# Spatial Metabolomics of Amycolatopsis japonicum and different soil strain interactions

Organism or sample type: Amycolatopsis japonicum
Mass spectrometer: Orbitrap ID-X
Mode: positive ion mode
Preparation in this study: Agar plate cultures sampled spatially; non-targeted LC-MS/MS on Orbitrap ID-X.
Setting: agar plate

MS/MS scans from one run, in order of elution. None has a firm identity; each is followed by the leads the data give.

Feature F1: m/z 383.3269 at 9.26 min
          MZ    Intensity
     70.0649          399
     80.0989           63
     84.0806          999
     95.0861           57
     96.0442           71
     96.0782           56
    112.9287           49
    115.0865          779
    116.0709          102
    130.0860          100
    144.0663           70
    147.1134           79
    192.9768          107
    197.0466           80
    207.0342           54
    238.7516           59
A weak lead: FA 17:1 amide of ornithine, C22H42N2O3, [M+H]+.
Annotated peaks: m/z 147.1134 C6H15N2O2+; m/z 144.0663 C6H10NO3+; m/z 130.0860 C6H12NO2+; m/z 116.0709 C5H10NO2+; m/z 115.0865 C5H11N2O+; m/z 96.0442 C5H6NO+; m/z 95.0861 C7H11+; m/z 84.0806 C5H10N+; m/z 70.0649 C4H8N+

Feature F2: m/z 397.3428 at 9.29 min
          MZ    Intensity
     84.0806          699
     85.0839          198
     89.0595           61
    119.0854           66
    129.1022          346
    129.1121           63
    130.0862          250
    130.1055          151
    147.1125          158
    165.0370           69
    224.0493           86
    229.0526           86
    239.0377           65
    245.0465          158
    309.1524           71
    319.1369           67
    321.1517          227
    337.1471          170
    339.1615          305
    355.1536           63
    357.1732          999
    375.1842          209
Ion C23H45N2O3+, likely [M+H]+ of C23H44N2O3; structure open. Some main peaks are unassigned, so the spectrum may be mixed.

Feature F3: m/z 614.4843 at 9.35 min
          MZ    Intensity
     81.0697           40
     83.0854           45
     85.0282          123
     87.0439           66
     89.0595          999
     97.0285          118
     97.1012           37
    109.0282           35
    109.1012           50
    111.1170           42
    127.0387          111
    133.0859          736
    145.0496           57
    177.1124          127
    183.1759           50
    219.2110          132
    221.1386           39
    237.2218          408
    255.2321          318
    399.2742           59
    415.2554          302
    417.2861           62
Tentative composition C31H68NO10+. Class: Organooxygen compounds.
Candidates for C31H64O10 [M+NH4]+, with the chance of each: CCCCCCCCCCCCCOCCOCCOCCOCCOCCOCCOCCOCCOCCO: 19%; not listed: 81%
Annotated peaks: m/z 255.2321 C16H31O2+; m/z 237.2218 C16H29O+; m/z 219.2110 C16H27+; m/z 177.1124 C8H17O4+; m/z 145.0496 C6H9O4+; m/z 133.0859 C6H13O3+; m/z 127.0387 C6H7O3+; m/z 111.1170 C8H15+; m/z 109.1012 C8H13+; m/z 97.0285 C5H5O2+; m/z 89.0595 C4H9O2+; m/z 87.0439 C4H7O2+; m/z 85.0282 C4H5O2+; m/z 83.0854 C6H11+; m/z 81.0697 C6H9+

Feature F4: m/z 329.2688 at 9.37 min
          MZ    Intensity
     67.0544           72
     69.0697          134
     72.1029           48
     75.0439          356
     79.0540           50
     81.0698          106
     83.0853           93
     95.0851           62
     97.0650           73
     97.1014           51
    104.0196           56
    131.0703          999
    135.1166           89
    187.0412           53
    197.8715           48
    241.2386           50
Tentative composition C19H37O4+.
Annotated peaks: m/z 135.1166 C10H15+; m/z 131.0703 C6H11O3+; m/z 97.1014 C7H13+; m/z 97.0650 C6H9O+; m/z 95.0851 C7H11+; m/z 83.0853 C6H11+; m/z 81.0698 C6H9+; m/z 79.0540 C6H7+; m/z 75.0439 C3H7O2+; m/z 69.0697 C5H9+; m/z 67.0544 C5H7+

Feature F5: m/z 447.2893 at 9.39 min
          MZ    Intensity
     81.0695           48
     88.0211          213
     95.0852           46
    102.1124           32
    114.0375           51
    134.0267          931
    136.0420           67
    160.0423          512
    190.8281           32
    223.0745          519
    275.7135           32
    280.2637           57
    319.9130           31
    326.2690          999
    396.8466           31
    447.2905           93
Tentative composition C22H43N2O5S+.
Annotated peaks: m/z 447.2905 C22H43N2O5S+ precursor; m/z 326.2690 C19H36NO3+; m/z 280.2637 C18H34NO+; m/z 160.0423 C6H10NO2S+; m/z 136.0420 C4H10NO2S+; m/z 134.0267 C4H8NO2S+; m/z 114.0375 C5H8NS+; m/z 95.0852 C7H11+; m/z 88.0211 C3H6NS+; m/z 81.0695 C6H9+

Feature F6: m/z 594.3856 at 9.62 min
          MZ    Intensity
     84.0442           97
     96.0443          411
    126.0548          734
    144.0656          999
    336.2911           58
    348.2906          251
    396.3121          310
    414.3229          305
Ion C29H56NO11+, likely [M+H]+ of C29H55NO11; structure open. Class: Organooxygen compounds.
Candidates for C29H55NO11 [M+H]+, with the chance of each: CCCCCCCCCCCCCCCCC(=O)NC1C(OC2OC(CO)C(O)C(O)C2O)OC(CO)C(O)C1O (in silico): 7%; CCCCCCCCCCCCCCCCC(=O)NC1C(O)OC(CO)C(OC2OC(CO)C(O)C(O)C2O)C1O (in silico): 6%; not listed: 87%
Annotated peaks: m/z 396.3121 C23H42NO4+; m/z 144.0656 C6H10NO3+; m/z 126.0548 C6H8NO2+; m/z 96.0443 C5H6NO+; m/z 84.0442 C4H6NO+

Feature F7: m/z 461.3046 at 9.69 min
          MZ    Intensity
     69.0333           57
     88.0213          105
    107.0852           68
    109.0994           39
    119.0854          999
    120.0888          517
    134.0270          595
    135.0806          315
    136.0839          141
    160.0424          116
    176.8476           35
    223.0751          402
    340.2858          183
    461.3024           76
Candidate ion formulas, none certain: C23H45N2O5S+ (94% of fragment height). By mass alone: 135.0806 C9H11O+, 119.0854 C9H11+, 107.0852 C8H11+, 69.0333 C4H5O+.

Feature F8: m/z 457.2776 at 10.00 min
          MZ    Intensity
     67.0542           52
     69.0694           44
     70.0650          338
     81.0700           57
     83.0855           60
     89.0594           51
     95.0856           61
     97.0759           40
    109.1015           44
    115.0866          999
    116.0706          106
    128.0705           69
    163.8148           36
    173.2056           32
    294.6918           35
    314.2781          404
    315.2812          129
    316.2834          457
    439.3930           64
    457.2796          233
Candidate ion formulas, none certain: C20H37N6O6+ (82% of fragment height). By mass alone: 128.0705 C6H10NO2+, 116.0706 C5H10NO2+, 115.0866 C5H11N2O+, 95.0856 C7H11+, 89.0594 C4H9O2+, 83.0855 C6H11+, 81.0700 C6H9+, 70.0650 C4H8N+, 67.0542 C5H7+. Commonly read as 70.0650 (proline immonium), though other structures fit.

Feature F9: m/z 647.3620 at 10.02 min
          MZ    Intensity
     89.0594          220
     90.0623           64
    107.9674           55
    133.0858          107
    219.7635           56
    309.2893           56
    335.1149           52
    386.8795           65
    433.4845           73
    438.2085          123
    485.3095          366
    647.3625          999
Tentative composition C30H56NaO13+.
Candidates for C30H56O13 [M+Na]+, with the chance of each: CCCCCCCCCCCCCCCCCC(=O)OOCC1OC(OC2(CO)OC(CO)C(O)C2O)C(O)C(O)C1O: 12%; not listed: 88%
Annotated peaks: m/z 647.3625 C30H56NaO13+ precursor; m/z 133.0858 C6H13O3+; m/z 89.0594 C4H9O2+

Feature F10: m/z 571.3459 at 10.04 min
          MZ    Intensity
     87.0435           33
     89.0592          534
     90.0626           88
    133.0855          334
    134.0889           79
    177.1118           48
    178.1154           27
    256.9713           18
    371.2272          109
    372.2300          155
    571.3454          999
By mass alone: 133.0855 C6H13O3+, 89.0592 C4H9O2+, 87.0435 C4H7O2+. Commonly read as 133.0855 (polyethylene glycol unit), 89.0592 (polyethylene glycol unit), though other structures fit.

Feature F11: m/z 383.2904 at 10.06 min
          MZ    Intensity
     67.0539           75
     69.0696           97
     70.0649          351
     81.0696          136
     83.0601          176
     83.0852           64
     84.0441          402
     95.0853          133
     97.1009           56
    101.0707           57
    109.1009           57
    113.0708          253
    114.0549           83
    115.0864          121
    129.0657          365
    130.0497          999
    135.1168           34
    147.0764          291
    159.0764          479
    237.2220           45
Likely the lipid FA 16:1 amide of glutamine (C21H38N2O4, [M+H]+).
Annotated peaks: m/z 237.2220 C16H29O+; m/z 159.0764 C6H11N2O3+; m/z 147.0764 C5H11N2O3+; m/z 130.0497 C5H8NO3+; m/z 129.0657 C5H9N2O2+; m/z 115.0864 C5H11N2O+; m/z 114.0549 C5H8NO2+; m/z 113.0708 C5H9N2O+; m/z 109.1009 C8H13+; m/z 101.0707 C4H9N2O+; m/z 97.1009 C7H13+; m/z 95.0853 C7H11+; m/z 84.0441 C4H6NO+; m/z 83.0852 C6H11+; m/z 83.0601 C4H7N2+; m/z 81.0696 C6H9+; m/z 70.0649 C4H8N+; m/z 69.0696 C5H9+; m/z 67.0539 C5H7+

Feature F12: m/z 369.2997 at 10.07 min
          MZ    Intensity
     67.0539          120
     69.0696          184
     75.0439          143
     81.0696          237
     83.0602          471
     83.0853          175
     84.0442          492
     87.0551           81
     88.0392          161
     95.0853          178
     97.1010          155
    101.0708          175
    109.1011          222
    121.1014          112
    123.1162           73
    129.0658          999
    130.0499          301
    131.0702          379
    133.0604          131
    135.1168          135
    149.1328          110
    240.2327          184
Tentative composition C22H41O4+. This spectrum alone may not be enough to confirm it. Some main peaks are unassigned, so the spectrum may be mixed.

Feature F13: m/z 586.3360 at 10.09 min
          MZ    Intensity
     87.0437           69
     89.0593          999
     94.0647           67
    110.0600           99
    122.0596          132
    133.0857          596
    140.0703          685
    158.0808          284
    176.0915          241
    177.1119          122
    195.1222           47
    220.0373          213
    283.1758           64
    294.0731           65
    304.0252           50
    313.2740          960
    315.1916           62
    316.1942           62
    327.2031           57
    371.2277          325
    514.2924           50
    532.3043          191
Neutral losses: 3 H2O to 532.3043. By mass alone: 158.0808 C7H12NO3+, 140.0703 C7H10NO2+, 133.0857 C6H13O3+, 110.0600 C6H8NO+, 94.0647 C6H8N+, 89.0593 C4H9O2+, 87.0437 C4H7O2+. Commonly read as 133.0857 (polyethylene glycol unit), 89.0593 (polyethylene glycol unit), though other structures fit.

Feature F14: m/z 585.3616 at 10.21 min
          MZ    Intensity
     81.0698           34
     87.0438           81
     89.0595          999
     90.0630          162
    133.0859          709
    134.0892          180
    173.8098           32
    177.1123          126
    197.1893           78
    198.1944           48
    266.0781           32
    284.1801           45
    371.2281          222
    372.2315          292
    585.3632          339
Tentative composition C27H49N6O8+. This spectrum alone may not be enough to confirm it.
Candidates for C27H48N6O8 [M+H]+, with the chance of each: CCC(C)C(NC(=O)C(N)CCC(=O)O)C(=O)NC(C(=O)N1CCCC1C(=O)NC(CCCCN)C(=O)O)C(C)C: 13%; not listed: 87%
Annotated peaks: m/z 585.3632 C27H49N6O8+ precursor; m/z 371.2281 C17H31N4O5+; m/z 197.1893 C13H25O+; m/z 87.0438 C4H7O2+

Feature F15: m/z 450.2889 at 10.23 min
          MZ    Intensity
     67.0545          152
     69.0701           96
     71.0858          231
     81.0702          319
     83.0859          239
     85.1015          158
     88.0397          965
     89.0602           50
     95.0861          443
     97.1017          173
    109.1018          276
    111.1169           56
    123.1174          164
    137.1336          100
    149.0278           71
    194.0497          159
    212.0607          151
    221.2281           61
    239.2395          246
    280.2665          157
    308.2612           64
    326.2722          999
Ion C22H44NO6S+, likely [M+H]+ of C22H43NO6S; structure open. Class: Carboxylic acids and derivatives.
Annotated peaks: m/z 123.1174 C9H15+; m/z 111.1169 C8H15+; m/z 109.1018 C8H13+; m/z 97.1017 C7H13+; m/z 95.0861 C7H11+; m/z 88.0397 C3H6NO2+; m/z 85.1015 C6H13+; m/z 83.0859 C6H11+; m/z 81.0702 C6H9+; m/z 71.0858 C5H11+; m/z 69.0701 C5H9+; m/z 67.0545 C5H7+

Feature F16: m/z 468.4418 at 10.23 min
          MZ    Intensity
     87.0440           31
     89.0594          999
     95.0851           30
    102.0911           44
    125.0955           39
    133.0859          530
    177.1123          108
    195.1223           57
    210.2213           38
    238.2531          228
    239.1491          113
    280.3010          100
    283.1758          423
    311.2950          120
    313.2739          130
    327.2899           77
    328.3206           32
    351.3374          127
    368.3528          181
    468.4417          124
Tentative composition C29H58NO3+.
Annotated peaks: m/z 468.4417 C29H58NO3+ precursor; m/z 368.3528 C23H46NO2+; m/z 327.2899 C20H39O3+; m/z 313.2739 C19H37O3+; m/z 311.2950 C20H39O2+; m/z 238.2531 C16H32N+; m/z 102.0911 C5H12NO+

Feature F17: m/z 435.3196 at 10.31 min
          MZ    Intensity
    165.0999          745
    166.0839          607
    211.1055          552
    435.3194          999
Tentative composition C23H44N2NaO4+. Class: Carboxylic acids and derivatives.
Candidates for C23H44N2O4 [M+Na]+, with the chance of each: 5-oxo-2-(pentadecanoylamino)-5-(propylamino)pentanoic acid, CCCCCCCCCCCCCCC(=O)NC(CCC(=O)NCCC)C(=O)O: 21%; not listed: 79%
Annotated peaks: m/z 435.3194 C23H44N2NaO4+ precursor; m/z 211.1055 C8H16N2NaO3+; m/z 166.0839 C7H13NNaO2+; m/z 165.0999 C7H14N2NaO+

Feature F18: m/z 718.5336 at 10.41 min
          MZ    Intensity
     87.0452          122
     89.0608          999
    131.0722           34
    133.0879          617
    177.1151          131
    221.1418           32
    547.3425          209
Tentative composition C35H76NO13+.

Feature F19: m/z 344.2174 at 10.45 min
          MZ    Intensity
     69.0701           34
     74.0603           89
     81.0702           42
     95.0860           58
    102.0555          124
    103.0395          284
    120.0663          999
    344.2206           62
By mass alone: 103.0395 C4H7O3+, 102.0555 C4H8NO2+, 95.0860 C7H11+, 74.0603 C3H8NO+.

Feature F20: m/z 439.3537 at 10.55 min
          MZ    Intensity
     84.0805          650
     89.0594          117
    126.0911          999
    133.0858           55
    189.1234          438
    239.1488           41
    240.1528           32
Candidate ion formulas, none certain: C25H47N2O4+ (79% of fragment height). Top candidate: [M+H]+ of C25H46N2O4. Under C25H47N2O4+: main product ions: 189.1234 C8H17N2O3+, 126.0911 C7H12NO+, 84.0805 C5H10N+.

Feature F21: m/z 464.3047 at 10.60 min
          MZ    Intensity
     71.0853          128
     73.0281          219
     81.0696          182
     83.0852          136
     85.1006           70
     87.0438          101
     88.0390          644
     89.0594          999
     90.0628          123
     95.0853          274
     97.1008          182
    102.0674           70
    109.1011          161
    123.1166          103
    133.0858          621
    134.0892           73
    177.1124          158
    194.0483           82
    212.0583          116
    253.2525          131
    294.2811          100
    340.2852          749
Candidate ion formulas, none certain: C23H46NO6S+ (90% of fragment height). Under C23H46NO6S+: assigned ions: 340.2852 C20H38NO3+, 253.2525 C17H33O+, 212.0583 C6H14NO5S+, 194.0483 C6H12NO4S+, 123.1166 C9H15+, 109.1011 C8H13+, 97.1008 C7H13+, 95.0853 C7H11+, 88.0390 C3H6NO2+, 87.0438 C4H7O2+, 85.1006 C6H13+, 83.0852 C6H11+, 81.0696 C6H9+, 73.0281 C3H5O2+, 71.0853 C5H11+.

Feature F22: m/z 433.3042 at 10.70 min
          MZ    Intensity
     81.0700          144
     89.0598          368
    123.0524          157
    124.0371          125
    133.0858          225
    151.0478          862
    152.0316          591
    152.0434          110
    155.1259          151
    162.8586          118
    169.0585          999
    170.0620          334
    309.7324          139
Likely the lipid FA 18:1 amide of glutamine (C23H42N2O4, [M+Na]+).
Annotated peaks: m/z 169.0585 C5H10N2NaO3+; m/z 152.0316 C5H7NNaO3+; m/z 151.0478 C5H8N2NaO2+; m/z 124.0371 C4H7NNaO2+; m/z 123.0524 C4H8N2NaO+; m/z 81.0700 C6H9+
